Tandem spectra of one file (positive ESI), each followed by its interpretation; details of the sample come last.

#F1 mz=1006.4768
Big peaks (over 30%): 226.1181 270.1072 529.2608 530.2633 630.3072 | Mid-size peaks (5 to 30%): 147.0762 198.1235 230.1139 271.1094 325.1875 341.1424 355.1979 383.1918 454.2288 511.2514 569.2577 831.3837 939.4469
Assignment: By mass alone: 147.0762 C5H11N2O3+. No formula scored well. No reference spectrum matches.

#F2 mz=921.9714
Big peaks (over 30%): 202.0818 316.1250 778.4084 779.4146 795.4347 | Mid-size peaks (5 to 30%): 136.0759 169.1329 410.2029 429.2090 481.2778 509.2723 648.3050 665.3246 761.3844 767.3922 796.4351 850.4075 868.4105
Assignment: By mass alone: 169.1329 C9H17N2O+, 136.0759 C8H10NO+. No formula scored well. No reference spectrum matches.

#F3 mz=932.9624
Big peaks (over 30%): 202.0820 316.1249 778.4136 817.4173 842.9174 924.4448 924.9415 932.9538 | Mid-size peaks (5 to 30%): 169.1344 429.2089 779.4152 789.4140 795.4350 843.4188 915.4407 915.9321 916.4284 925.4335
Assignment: No formula scored well. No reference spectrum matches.

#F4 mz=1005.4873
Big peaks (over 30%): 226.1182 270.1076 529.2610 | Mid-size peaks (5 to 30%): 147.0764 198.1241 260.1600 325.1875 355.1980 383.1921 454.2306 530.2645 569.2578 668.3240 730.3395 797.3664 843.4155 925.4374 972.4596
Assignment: By mass alone: 147.0764 C5H11N2O3+. No formula scored well. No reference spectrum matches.

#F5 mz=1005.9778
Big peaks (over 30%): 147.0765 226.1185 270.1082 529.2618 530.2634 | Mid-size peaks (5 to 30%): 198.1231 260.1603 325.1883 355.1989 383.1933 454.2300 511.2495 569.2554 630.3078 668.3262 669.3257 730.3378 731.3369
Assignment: By mass alone: 147.0765 C5H11N2O3+. No formula scored well. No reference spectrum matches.

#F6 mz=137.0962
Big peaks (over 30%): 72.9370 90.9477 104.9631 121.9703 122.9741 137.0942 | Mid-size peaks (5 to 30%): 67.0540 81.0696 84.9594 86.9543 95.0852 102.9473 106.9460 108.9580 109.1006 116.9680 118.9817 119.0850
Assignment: Best ion formula, uncertain: C9H13O+. The call may need more than this one scan.

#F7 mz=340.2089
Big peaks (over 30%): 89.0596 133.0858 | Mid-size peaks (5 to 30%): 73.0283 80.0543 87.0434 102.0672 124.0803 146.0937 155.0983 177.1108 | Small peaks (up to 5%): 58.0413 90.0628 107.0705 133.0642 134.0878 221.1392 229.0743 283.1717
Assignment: By mass alone: 133.0858 C6H13O3+, 89.0596 C4H9O2+, 73.0283 C3H5O2+. No formula scored well. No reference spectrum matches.

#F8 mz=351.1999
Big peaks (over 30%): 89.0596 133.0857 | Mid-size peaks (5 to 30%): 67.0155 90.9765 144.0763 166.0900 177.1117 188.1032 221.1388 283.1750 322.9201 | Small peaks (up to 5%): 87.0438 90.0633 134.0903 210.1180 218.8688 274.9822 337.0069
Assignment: By mass alone: 144.0763 C5H10N3O2+, 133.0857 C6H13O3+, 89.0596 C4H9O2+. No formula scored well. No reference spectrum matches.

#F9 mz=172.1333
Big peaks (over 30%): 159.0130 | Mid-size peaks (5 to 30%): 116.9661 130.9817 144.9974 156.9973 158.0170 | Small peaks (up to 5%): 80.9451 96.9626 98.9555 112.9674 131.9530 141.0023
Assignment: Best ion formula, uncertain: C9H18NO2+. The call may need more than this one scan. Some main peaks are unassigned, so the spectrum may be mixed.

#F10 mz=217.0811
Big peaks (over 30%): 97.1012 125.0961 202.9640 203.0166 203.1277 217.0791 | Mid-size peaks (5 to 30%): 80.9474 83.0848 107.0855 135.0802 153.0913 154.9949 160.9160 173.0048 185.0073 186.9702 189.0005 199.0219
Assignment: No formula scored well. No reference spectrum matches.

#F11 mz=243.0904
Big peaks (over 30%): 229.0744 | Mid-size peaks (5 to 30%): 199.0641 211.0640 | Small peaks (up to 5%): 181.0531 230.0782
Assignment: Reads as metal adduct ion.

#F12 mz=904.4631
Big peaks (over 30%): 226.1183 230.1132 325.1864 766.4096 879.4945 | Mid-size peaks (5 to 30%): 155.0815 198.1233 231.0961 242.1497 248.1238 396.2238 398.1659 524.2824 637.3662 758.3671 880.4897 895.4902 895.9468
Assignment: By mass alone: 155.0815 C7H11N2O2+. No formula scored well. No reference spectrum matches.

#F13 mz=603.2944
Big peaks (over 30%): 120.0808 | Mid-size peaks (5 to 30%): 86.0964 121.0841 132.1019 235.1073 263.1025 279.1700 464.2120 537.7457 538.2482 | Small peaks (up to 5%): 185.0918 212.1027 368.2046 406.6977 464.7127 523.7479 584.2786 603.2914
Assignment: By mass alone: 132.1019 C6H14NO2+, 120.0808 C8H10N+, 86.0964 C5H12N+. No formula scored well. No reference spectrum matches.

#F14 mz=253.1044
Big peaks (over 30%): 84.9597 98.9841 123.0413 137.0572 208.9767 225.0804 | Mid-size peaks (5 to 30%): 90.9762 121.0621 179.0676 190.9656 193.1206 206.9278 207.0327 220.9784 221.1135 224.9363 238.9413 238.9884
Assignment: Best ion formula, uncertain: C11H18NaO5+. The call may need more than this one scan. Some main peaks are unassigned, so the spectrum may be mixed.

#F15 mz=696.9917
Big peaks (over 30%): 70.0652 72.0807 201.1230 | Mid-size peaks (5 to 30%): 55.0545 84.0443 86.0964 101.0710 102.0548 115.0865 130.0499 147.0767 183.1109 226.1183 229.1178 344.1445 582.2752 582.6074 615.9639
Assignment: By mass alone: 147.0767 C5H11N2O3+, 130.0499 C5H8NO3+, 115.0865 C5H11N2O+, 102.0548 C4H8NO2+, 101.0710 C4H9N2O+, 86.0964 C5H12N+, 84.0443 C4H6NO+, 72.0807 C4H10N+, 70.0652 C4H8N+, 55.0545 C4H7+. No formula scored well. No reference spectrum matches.

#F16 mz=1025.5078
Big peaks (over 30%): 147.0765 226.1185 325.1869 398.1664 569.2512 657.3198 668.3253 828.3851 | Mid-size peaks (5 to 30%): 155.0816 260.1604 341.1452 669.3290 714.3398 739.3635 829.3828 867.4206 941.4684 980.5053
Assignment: By mass alone: 155.0816 C7H11N2O2+, 147.0765 C5H11N2O3+. No formula scored well. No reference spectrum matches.

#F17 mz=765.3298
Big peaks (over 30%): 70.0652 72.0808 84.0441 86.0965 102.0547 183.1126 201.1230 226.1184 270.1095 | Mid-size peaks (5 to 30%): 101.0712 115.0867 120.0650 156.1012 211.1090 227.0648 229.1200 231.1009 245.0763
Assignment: By mass alone: 120.0650 C4H10NO3+, 115.0867 C5H11N2O+, 102.0547 C4H8NO2+, 101.0712 C4H9N2O+, 86.0965 C5H12N+, 84.0441 C4H6NO+, 72.0808 C4H10N+, 70.0652 C4H8N+. No formula scored well. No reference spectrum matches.

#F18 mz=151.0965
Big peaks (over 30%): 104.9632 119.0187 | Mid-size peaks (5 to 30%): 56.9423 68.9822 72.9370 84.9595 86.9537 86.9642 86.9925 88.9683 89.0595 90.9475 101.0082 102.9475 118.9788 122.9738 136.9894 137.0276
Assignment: Composition C6H15O4+; not identified further. May be an in-source fragment. Some main peaks are unassigned, so the spectrum may be mixed.

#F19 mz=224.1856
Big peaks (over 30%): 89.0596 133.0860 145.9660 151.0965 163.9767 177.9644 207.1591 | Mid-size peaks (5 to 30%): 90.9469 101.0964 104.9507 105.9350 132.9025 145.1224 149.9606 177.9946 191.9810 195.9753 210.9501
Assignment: Likely Triethylene glycol monobutyl ether, CCCCOCCOCCOCCO (C10H22O4, [M+NH4]+). Some main peaks are unassigned, so the spectrum may be mixed.

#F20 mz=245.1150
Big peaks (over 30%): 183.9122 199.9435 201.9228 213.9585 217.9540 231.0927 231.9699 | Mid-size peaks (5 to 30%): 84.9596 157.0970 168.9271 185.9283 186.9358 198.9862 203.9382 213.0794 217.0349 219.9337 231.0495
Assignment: Composition C10H22KO4+; not identified further. This ion alone may not settle the call. Some main peaks are unassigned, so the spectrum may be mixed.

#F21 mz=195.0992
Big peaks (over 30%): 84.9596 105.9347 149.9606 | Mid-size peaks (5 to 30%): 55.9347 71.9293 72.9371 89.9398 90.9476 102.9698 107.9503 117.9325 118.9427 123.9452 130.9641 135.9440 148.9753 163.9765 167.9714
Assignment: Reads as inorganic or metal-containing ion.

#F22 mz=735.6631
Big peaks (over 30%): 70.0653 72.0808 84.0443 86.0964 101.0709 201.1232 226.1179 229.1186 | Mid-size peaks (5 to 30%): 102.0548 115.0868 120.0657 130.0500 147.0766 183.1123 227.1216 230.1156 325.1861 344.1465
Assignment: By mass alone: 147.0766 C5H11N2O3+, 130.0500 C5H8NO3+, 120.0657 C4H10NO3+, 115.0868 C5H11N2O+, 102.0548 C4H8NO2+, 101.0709 C4H9N2O+, 86.0964 C5H12N+, 84.0443 C4H6NO+, 72.0808 C4H10N+, 70.0653 C4H8N+. No formula scored well. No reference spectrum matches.

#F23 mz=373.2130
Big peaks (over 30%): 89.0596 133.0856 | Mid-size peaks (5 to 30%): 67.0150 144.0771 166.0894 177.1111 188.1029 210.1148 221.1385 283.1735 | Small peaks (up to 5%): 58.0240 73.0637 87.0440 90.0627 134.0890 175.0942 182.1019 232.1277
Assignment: Probably not a sample metabolite as such: magnesium adduct ion, MgC11H33N4O8+.

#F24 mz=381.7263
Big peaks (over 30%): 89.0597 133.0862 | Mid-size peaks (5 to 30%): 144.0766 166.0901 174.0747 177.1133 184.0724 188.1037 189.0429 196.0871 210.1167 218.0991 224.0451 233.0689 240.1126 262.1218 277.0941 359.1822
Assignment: By mass alone: 144.0766 C5H10N3O2+, 133.0862 C6H13O3+, 89.0597 C4H9O2+. No formula scored well. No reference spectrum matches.

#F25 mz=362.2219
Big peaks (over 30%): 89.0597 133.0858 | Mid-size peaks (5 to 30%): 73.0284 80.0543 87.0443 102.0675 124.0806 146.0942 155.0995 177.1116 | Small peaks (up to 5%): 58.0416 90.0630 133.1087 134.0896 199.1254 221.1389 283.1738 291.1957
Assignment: By mass alone: 133.0858 C6H13O3+, 89.0597 C4H9O2+, 87.0443 C4H7O2+, 73.0284 C3H5O2+. No formula scored well. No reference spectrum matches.
